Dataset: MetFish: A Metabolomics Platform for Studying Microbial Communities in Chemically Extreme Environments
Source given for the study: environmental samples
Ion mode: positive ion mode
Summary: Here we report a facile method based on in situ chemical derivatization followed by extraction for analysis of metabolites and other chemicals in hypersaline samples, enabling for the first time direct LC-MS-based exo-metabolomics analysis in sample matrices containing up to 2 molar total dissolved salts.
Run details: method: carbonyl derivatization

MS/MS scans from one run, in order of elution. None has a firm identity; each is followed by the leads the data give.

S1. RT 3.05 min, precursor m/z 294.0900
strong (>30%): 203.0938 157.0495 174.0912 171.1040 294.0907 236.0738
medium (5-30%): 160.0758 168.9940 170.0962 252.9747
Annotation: C13H16N3O3S+; most likely C13H15N3O3S as [M+H]+. No structure assigned. Likely class: Naphthalenes. Estimated probability 0.92.
Candidates for C13H15N3O3S [M+H]+, with the chance of each: CN(C)c1cccc2c(S(=O)(=O)NNC=O)cccc12 (in silico) 0.13 | not listed 0.87
Assigned peaks: m/z 157.0495 C5H7N3O3+• | m/z 160.0758 C10H10NO+ (loss of C3H6N2O2S) | m/z 168.9940 C5H3N3O2S+• | m/z 170.0962 C12H12N+ (loss of CH4N2O3S) | m/z 174.0912 C11H12NO+ (loss of C2H4N2O2S) | m/z 294.0907 precursor

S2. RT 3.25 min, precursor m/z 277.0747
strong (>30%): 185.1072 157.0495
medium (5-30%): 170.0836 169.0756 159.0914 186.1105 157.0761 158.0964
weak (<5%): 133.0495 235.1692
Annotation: Reads as calcium adduct ion (CaC14H13N4+). Estimated probability 0.53.

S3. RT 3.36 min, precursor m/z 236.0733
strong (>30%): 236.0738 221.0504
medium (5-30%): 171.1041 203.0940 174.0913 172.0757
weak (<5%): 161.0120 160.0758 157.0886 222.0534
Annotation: Composition C12H14NO2S+; not identified further. Estimated probability 1.00.
Assigned peaks: m/z 160.0758 C10H10NO+ (loss of C2H4OS) | m/z 172.0757 C11H10NO+ (loss of CH4OS) | m/z 174.0913 C11H12NO+ (loss of CH2OS) | m/z 203.0940 C12H13NO2+• | m/z 236.0738 precursor

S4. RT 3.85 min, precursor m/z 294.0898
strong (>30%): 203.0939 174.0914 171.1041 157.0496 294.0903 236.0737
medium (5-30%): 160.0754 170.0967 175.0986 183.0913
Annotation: C13H16N3O3S+; most likely C13H15N3O3S as [M+H]+. No structure assigned. Likely class: Naphthalenes. Estimated probability 0.93.
Candidates for C13H15N3O3S [M+H]+, with the chance of each: CN(C)c1cccc2c(S(=O)(=O)NNC=O)cccc12 (in silico) 0.13 | not listed 0.87
Assigned peaks: m/z 157.0496 C5H7N3O3+• | m/z 160.0754 C10H10NO+ (loss of C3H6N2O2S) | m/z 170.0967 C12H12N+ (loss of CH4N2O3S) | m/z 174.0914 C11H12NO+ (loss of C2H4N2O2S) | m/z 294.0903 precursor

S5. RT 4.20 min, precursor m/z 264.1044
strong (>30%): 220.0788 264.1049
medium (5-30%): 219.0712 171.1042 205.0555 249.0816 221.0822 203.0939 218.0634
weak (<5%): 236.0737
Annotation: C14H18NO2S+; most likely C14H17NO2S as [M+H]+. No structure assigned.

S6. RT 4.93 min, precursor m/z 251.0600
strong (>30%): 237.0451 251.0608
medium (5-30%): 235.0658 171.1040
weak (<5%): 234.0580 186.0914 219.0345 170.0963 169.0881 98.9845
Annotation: Ion formula probably C10H11N4O2S+. Estimated probability 0.56.
Assigned peaks: m/z 237.0451 C9H9N4O2S+ (loss of CH2) | m/z 251.0608 precursor

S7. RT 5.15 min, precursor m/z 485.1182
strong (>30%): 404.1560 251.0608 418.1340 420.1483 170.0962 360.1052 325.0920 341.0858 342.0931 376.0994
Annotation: Not annotated.

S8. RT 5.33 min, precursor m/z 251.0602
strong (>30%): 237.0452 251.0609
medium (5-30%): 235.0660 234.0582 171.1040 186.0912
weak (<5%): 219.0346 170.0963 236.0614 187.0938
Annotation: Ion formula probably C10H11N4O2S+. Estimated probability 0.56.
Assigned peaks: m/z 237.0452 C9H9N4O2S+ (loss of CH2) | m/z 251.0609 precursor

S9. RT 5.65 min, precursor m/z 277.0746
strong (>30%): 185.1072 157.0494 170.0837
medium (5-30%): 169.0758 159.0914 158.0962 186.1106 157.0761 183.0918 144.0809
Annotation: Low-mass fragments fit 157.0761 C10H9N2+, 144.0809 C10H10N+.

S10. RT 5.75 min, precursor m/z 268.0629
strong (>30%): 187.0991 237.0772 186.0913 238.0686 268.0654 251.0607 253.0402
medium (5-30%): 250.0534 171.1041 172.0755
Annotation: C12H14NO4S+; most likely C12H13NO4S as [M+H]+. No structure assigned. This scan alone may not settle the call. Estimated probability 0.87.
Assigned peaks: m/z 172.0755 C11H10NO+ (loss of CH4O3S) | m/z 186.0913 C12H12NO+ (loss of H2O3S) | m/z 187.0991 C12H13NO+• | m/z 250.0534 C12H12NO3S+ (loss of H2O) | m/z 268.0654 precursor

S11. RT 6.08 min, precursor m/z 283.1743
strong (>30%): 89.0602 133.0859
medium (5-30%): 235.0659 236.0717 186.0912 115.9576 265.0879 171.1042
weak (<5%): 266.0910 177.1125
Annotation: Likely Hexaethylene glycol, OCCOCCOCCOCCOCCOCCO (C12H26O7, [M+H]+). Estimated probability 0.73.
Candidates for C12H26O7 [M+H]+, with the chance of each: Hexaethylene glycol, OCCOCCOCCOCCOCCOCCO 0.73 | not listed 0.27
Assigned peaks: m/z 89.0602 C4H9O2+ (loss of C8H18O5) | m/z 133.0859 C6H13O3+ (loss of C6H14O4)

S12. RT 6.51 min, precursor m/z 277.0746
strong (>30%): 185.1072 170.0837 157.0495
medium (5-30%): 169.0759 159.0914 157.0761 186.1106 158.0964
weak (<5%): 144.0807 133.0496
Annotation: Reads as calcium adduct ion (CaC14H13N4+). Estimated probability 0.53.

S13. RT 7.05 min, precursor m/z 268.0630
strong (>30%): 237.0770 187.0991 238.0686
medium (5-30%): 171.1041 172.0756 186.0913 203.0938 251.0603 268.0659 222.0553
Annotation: Composition C12H14NO4S+; not identified further. This scan alone may not settle the call. Some main peaks are unassigned, so the spectrum may be mixed.

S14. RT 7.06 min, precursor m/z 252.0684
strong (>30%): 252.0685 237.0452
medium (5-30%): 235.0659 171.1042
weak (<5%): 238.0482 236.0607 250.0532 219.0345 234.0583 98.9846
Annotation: Composition C12H14NO3S+; not identified further.

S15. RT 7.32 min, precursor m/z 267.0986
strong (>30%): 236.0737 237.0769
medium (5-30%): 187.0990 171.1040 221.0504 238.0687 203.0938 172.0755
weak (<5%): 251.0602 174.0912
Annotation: Ion formula probably C12H16N3O2S+. The selected precursor is its M+1 isotope peak.

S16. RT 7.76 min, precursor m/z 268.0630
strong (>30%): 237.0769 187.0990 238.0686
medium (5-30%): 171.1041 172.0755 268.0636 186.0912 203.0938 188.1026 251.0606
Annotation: Composition C12H14NO4S+; not identified further. This scan alone may not settle the call. Some main peaks are unassigned, so the spectrum may be mixed.

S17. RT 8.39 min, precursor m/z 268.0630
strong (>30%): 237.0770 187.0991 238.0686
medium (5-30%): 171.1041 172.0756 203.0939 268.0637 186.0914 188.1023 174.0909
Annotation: C12H14NO4S+; most likely C12H13NO4S as [M+H]+. No structure assigned. Some main peaks are unassigned, so the spectrum may be mixed.

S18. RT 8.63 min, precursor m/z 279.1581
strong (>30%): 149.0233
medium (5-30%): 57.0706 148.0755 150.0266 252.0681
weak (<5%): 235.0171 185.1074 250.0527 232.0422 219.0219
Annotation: C16H23O4+; most likely C16H22O4 as [M+H]+. No structure assigned. Estimated probability 0.87.
Candidates for C16H22O4 [M+H]+, with the chance of each: Dibutyl phthalate, CCCCOC(=O)c1ccccc1C(=O)OCCCC 0.29 | Diisobutyl phthalate, CC(C)COC(=O)c1ccccc1C(=O)OCC(C)C 0.18 | Octyl hydrogen phthalate, CCCCCCCCOC(=O)c1ccccc1C(=O)O 0.05 | 2-Methyl butyl propyl phthalate, CCCOC(=O)c1ccccc1C(=O)OCC(C)CC 0.03 | not listed 0.45
Assigned peaks: m/z 57.0706 C4H9+ | m/z 149.0233 C8H5O3+ (loss of C8H18O)

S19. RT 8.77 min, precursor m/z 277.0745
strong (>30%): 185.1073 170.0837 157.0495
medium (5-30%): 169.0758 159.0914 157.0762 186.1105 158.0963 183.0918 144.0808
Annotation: Low-mass fragments fit 157.0762 C10H9N2+, 144.0808 C10H10N+.

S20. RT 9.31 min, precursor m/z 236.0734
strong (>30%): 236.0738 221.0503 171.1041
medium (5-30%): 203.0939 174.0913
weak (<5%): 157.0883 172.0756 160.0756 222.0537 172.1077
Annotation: Composition C12H14NO2S+; not identified further. Estimated probability 1.00.
Assigned peaks: m/z 157.0883 C11H11N+• | m/z 160.0756 C10H10NO+ (loss of C2H4OS) | m/z 172.0756 C11H10NO+ (loss of CH4OS) | m/z 174.0913 C11H12NO+ (loss of CH2OS) | m/z 203.0939 C12H13NO2+• | m/z 236.0738 precursor

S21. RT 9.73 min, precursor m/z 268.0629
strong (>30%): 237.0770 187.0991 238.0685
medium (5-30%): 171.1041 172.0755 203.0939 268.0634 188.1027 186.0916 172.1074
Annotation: C12H14NO4S+; most likely C12H13NO4S as [M+H]+. No structure assigned. Likely class: Naphthalenes. This scan alone may not settle the call. Estimated probability 0.84.
Candidates for C12H13NO4S [M+H]+, with the chance of each: 6-(dimethylamino)-4-hydroxynaphthalene-2-sulfonic acid, CN(C)c1ccc2cc(S(=O)(=O)O)cc(O)c2c1 0.14 | 5-(dimethylamino)-1-hydroxynaphthalene-2-sulfonic acid, CN(C)c1cccc2c(O)c(S(=O)(=O)O)ccc12 0.14 | not listed 0.72
Assigned peaks: m/z 172.0755 C11H10NO+ (loss of CH4O3S) | m/z 186.0916 C12H12NO+ (loss of H2O3S) | m/z 187.0991 C12H13NO+• | m/z 203.0939 C12H13NO2+• | m/z 268.0634 precursor

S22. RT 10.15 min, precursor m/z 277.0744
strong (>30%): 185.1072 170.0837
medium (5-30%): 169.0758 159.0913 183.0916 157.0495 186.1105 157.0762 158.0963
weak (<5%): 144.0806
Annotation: Reads as calcium adduct ion (CaC14H13N4+). Estimated probability 0.53.

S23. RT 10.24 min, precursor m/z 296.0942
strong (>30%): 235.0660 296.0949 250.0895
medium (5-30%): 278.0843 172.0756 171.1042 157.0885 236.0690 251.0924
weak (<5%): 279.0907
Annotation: C14H18NO4S+; most likely C14H17NO4S as [M+H]+. No structure assigned.

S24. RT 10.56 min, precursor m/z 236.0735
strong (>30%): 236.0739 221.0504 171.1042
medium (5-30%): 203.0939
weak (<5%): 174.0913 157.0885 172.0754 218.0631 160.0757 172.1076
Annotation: Composition C12H14NO2S+; not identified further.

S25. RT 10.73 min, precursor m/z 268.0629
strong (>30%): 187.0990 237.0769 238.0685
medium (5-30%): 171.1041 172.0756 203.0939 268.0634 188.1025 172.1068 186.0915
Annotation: C12H14NO4S+; most likely C12H13NO4S as [M+H]+. No structure assigned.

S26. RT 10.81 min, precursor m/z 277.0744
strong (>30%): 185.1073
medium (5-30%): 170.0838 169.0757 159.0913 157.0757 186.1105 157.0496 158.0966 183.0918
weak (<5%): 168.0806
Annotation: Reads as calcium adduct ion (CaC14H13N4+). Estimated probability 0.53.

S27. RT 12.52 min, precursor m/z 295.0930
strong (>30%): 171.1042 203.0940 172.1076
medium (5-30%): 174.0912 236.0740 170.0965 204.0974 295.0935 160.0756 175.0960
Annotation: C13H16N3O3S+; most likely C13H15N3O3S as [M+H]+. No structure assigned. The selected precursor is its M+1 isotope peak. Estimated probability 0.85.

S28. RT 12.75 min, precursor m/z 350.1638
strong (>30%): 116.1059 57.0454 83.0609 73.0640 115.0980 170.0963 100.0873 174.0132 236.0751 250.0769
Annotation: Ion formula probably C16H24N5O2S+. Estimated probability 0.76.
Assigned peaks: m/z 57.0454 C2H5N2+ | m/z 83.0609 C4H7N2+ | m/z 100.0873 C4H10N3+ | m/z 115.0980 C4H11N4+ | m/z 170.0963 C12H12N+ (loss of C4H12N4O2S) | m/z 236.0751 C12H14NO2S+ (loss of C4H10N4) | m/z 250.0769 C10H12N5OS+ (loss of C6H12O)

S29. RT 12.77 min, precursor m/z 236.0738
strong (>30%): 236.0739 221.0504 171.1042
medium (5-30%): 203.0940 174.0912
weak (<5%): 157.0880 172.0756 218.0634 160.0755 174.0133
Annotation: Composition C12H14NO2S+; not identified further. May be an in-source fragment. Estimated probability 1.00.
Assigned peaks: m/z 160.0755 C10H10NO+ (loss of C2H4OS) | m/z 172.0756 C11H10NO+ (loss of CH4OS) | m/z 174.0912 C11H12NO+ (loss of CH2OS) | m/z 203.0940 C12H13NO2+• | m/z 218.0634 C12H12NOS+ (loss of H2O) | m/z 236.0739 precursor

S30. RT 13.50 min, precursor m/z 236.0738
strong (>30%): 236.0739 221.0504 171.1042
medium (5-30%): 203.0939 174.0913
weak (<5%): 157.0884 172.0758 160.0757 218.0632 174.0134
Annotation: Composition C12H14NO2S+; not identified further. May be an in-source fragment. Estimated probability 1.00.
Assigned peaks: m/z 157.0884 C11H11N+• | m/z 160.0757 C10H10NO+ (loss of C2H4OS) | m/z 172.0758 C11H10NO+ (loss of CH4OS) | m/z 174.0913 C11H12NO+ (loss of CH2OS) | m/z 203.0939 C12H13NO2+• | m/z 236.0739 precursor

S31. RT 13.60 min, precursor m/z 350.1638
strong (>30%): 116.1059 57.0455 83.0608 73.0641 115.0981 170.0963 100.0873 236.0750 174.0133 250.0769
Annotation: Ion formula probably C16H24N5O2S+. Estimated probability 0.76.
Assigned peaks: m/z 57.0455 C2H5N2+ | m/z 83.0608 C4H7N2+ | m/z 100.0873 C4H10N3+ | m/z 115.0981 C4H11N4+ | m/z 170.0963 C12H12N+ (loss of C4H12N4O2S) | m/z 236.0750 C12H14NO2S+ (loss of C4H10N4) | m/z 250.0769 C10H12N5OS+ (loss of C6H12O)

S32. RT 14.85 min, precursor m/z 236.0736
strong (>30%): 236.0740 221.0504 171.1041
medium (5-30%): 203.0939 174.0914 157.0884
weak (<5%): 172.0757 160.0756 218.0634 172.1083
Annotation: Composition C12H14NO2S+; not identified further. May be an in-source fragment. Estimated probability 1.00.
Assigned peaks: m/z 157.0884 C11H11N+• | m/z 160.0756 C10H10NO+ (loss of C2H4OS) | m/z 172.0757 C11H10NO+ (loss of CH4OS) | m/z 174.0914 C11H12NO+ (loss of CH2OS) | m/z 203.0939 C12H13NO2+• | m/z 218.0634 C12H12NOS+ (loss of H2O) | m/z 236.0740 precursor

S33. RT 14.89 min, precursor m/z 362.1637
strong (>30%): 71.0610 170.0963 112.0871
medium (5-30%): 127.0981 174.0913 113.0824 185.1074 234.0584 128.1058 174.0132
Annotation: Ion formula probably C17H24N5O2S+. Estimated probability 0.66.
Assigned peaks: m/z 71.0610 C3H7N2+ | m/z 112.0871 C5H10N3+ | m/z 113.0824 C4H9N4+ | m/z 127.0981 C5H11N4+ | m/z 170.0963 C12H12N+ (loss of C5H12N4O2S) | m/z 174.0913 C11H12NO+ (loss of C6H12N4OS) | m/z 185.1074 C12H13N2+ (loss of C5H11N3O2S) | m/z 234.0584 C12H12NO2S+ (loss of C5H12N4)

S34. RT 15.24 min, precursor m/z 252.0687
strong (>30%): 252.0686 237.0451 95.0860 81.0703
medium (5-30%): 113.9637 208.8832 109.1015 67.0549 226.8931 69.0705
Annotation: Composition C12H14NO3S+; not identified further. This scan alone may not settle the call.
